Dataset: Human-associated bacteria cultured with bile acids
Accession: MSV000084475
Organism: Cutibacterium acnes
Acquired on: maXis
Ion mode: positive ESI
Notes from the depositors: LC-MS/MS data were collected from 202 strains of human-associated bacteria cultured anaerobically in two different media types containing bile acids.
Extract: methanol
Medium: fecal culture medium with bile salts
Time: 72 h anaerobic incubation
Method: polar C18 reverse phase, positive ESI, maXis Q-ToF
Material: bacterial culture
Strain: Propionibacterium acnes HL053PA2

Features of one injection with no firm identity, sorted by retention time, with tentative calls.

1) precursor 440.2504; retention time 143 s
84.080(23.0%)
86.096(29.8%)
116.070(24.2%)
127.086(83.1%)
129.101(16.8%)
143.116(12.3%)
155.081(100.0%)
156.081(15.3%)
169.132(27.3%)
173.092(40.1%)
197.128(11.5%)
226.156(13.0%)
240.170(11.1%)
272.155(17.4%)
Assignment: [M+H]+ of C20H33N5O6; a weak lead is CC(C)CC(NC(=O)C1CCCN1C(=O)CN)C(=O)NCC(=O)N1CCCC1C(=O)O or something close to it.
Peak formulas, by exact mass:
84.080: C5H10N+
86.096: C5H12N+
116.070: C5H10NO2+
127.086: C6H11N2O+
129.101: C6H13N2O+
155.081: C7H11N2O2+
169.132: C9H17N2O+
173.092: C7H13N2O3+
197.128: C10H17N2O2+
240.170: C12H22N3O2+
272.155: C7H22N5O6+
Candidates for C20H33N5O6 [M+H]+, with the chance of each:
CC(C)CC(NC(=O)C1CCCN1C(=O)CN)C(=O)NCC(=O)N1CCCC1C(=O)O: 39%
CCC(C)C(NC(=O)C1CCCN1C(=O)CN)C(=O)NCC(=O)N1CCCC1C(=O)O: 15%
other: 46%

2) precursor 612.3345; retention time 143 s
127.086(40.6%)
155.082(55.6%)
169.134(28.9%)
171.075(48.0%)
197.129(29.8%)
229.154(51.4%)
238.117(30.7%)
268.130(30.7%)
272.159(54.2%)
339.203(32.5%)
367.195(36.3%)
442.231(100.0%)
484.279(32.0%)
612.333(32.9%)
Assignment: By mass alone: 171.075 C7H11N2O3+, 127.086 C6H11N2O+. No confident formula. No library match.

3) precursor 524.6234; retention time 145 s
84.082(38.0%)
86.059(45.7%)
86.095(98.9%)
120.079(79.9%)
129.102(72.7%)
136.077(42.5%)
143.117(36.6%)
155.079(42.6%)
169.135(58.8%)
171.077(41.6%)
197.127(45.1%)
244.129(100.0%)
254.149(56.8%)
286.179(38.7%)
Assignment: By mass alone: 129.102 C6H13N2O+, 86.059 C4H8NO+. No confident formula. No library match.

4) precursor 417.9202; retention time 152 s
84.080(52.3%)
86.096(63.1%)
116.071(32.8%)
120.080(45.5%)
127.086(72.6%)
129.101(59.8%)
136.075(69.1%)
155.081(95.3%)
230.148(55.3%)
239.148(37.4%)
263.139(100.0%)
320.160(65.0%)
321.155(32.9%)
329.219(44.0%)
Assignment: By mass alone: 127.086 C6H11N2O+, 120.080 C8H10N+, 86.096 C5H12N+, 84.080 C5H10N+. Often a marker: 120.080 (phenylalanine immonium), 86.096 (leucine or isoleucine immonium), 84.080 (lysine or pipecolate immonium); isomers are possible. No confident formula. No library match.

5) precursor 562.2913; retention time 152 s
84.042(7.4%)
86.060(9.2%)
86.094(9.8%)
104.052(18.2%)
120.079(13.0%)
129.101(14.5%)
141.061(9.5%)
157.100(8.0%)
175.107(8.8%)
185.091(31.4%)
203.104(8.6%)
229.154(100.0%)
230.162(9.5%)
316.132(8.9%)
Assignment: Ion C24H44N5O8S+, likely [M+H]+ of C24H43N5O8S; structure open. This scan alone may not settle the call.
Peak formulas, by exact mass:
86.060: C4H8NO+
104.052: C4H10NS+
120.079: C8H10N+
129.101: C6H13N2O+
157.100: C12H13+
175.107: C7H15N2O3+
185.091: C8H13N2O3+
229.154: C11H21N2O3+

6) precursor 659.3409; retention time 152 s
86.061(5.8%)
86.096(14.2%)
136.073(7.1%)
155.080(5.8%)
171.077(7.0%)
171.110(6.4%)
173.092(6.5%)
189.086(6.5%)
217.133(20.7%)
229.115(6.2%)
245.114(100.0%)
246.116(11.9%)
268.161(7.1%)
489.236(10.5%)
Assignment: Best ion formula, uncertain: C32H47N6O9+.
Peak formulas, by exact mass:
86.096: C5H12N+
155.080: C7H11N2O2+
173.092: C7H13N2O3+
189.086: C7H13N2O4+
217.133: C13H17N2O+
245.114: C11H13N6O+
268.161: C8H22N5O5+
489.236: C29H33N2O5+
Candidates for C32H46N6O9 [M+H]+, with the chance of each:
CC(NC(=O)C(N)C(C)C)C(=O)N1CCCC1C(=O)NC(Cc1ccccc1)C(=O)N1CCCC1C(=O)NC(CCC(=O)O)C(=O)O: 39%
other: 61%

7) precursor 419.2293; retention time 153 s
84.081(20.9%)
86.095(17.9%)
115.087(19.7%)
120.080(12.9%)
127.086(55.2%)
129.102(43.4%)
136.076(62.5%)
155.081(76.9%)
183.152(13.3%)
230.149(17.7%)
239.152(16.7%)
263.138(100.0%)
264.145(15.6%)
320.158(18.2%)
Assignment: Best ion formula, uncertain: C21H31N4O5+.
Peak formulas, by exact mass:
86.095: C5H12N+
115.087: C5H11N2O+
120.080: C8H10N+
127.086: C6H11N2O+
129.102: C6H13N2O+
136.076: C8H10NO+
155.081: C7H11N2O2+
230.149: C10H20N3O3+
239.152: C16H19N2+
263.138: C14H19N2O3+
264.145: C14H20N2O3+•
320.158: C16H22N3O4+ loss of C5H9NO

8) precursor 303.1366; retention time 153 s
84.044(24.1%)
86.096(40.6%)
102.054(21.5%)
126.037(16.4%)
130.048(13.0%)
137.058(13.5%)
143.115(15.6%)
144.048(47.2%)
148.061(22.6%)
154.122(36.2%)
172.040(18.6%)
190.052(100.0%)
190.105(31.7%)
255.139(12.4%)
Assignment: Best ion formula, uncertain: C13H23N2O4S+.
Peak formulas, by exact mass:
84.044: C4H6NO+
86.096: C5H12N+
102.054: C4H8NO2+
126.037: C6H8NS+
130.048: C5H8NO3+
154.122: C9H16NO+
190.052: C7H12NO3S+
190.105: C8H16NO4+

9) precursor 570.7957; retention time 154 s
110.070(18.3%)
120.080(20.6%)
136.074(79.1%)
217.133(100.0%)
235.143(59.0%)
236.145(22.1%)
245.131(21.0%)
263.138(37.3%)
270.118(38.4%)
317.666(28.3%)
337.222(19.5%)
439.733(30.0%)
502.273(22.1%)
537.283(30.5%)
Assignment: By mass alone: 120.080 C8H10N+. Often a marker: 120.080 (phenylalanine immonium); isomers are possible. No confident formula. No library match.

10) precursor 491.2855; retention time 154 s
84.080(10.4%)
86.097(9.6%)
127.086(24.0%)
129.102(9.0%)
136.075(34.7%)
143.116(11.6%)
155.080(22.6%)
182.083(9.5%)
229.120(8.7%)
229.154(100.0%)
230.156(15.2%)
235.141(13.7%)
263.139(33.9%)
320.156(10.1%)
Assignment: Best ion formula, uncertain: C25H39N4O6+.
Peak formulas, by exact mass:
84.080: C5H10N+
127.086: C6H11N2O+
129.102: C6H13N2O+
136.075: C8H10NO+
155.080: C7H11N2O2+
229.154: C11H21N2O3+
263.139: C14H19N2O3+
Candidates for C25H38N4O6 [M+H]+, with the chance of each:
tyrosyl-l-valyl-l-prolyl-l-leucine, CC(C)CC(NC(=O)C1CCCN1C(=O)C(NC(=O)C(N)Cc1ccc(O)cc1)C(C)C)C(=O)O: 22%
other: 78%

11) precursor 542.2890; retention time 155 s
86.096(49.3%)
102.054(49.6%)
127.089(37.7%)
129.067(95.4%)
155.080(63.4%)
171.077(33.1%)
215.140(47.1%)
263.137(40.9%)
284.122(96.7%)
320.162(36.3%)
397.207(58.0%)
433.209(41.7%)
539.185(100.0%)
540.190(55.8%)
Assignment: By mass alone: 102.054 C4H8NO2+, 86.096 C5H12N+. Often a marker: 86.096 (leucine or isoleucine immonium); isomers are possible. No confident formula. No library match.

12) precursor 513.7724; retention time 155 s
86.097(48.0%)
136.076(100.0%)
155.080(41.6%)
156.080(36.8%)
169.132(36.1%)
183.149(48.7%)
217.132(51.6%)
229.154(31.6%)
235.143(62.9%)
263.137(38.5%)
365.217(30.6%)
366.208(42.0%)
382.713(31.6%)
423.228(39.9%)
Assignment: By mass alone: 156.080 C11H10N+, 136.076 C8H10NO+, 86.097 C5H12N+. Often a marker: 136.076 (tyrosine immonium), 86.097 (leucine or isoleucine immonium); isomers are possible. No confident formula. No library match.

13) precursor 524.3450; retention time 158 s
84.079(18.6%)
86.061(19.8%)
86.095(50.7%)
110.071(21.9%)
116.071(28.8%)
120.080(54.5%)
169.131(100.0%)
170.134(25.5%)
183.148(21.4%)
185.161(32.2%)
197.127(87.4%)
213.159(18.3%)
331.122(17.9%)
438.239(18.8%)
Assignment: Best ion formula, uncertain: C26H46N5O6+.
Peak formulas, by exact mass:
110.071: C5H8N3+
116.071: C5H10NO2+
120.080: C8H10N+
183.148: C10H19N2O+
197.127: C10H17N2O2+
213.159: C11H21N2O2+

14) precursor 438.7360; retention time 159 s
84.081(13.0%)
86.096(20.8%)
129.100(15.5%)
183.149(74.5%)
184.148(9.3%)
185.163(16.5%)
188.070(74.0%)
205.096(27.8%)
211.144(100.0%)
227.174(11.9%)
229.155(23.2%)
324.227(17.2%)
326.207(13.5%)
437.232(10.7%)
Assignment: By mass alone: 86.096 C5H12N+, 84.081 C5H10N+. Often a marker: 86.096 (leucine or isoleucine immonium); isomers are possible. No confident formula. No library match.

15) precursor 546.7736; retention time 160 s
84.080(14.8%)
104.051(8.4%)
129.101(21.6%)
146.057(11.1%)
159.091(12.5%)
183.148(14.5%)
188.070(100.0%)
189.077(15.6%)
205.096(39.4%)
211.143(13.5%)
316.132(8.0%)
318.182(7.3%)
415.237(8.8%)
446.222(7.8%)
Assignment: By mass alone: 159.091 C10H11N2+, 84.080 C5H10N+. No confident formula. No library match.
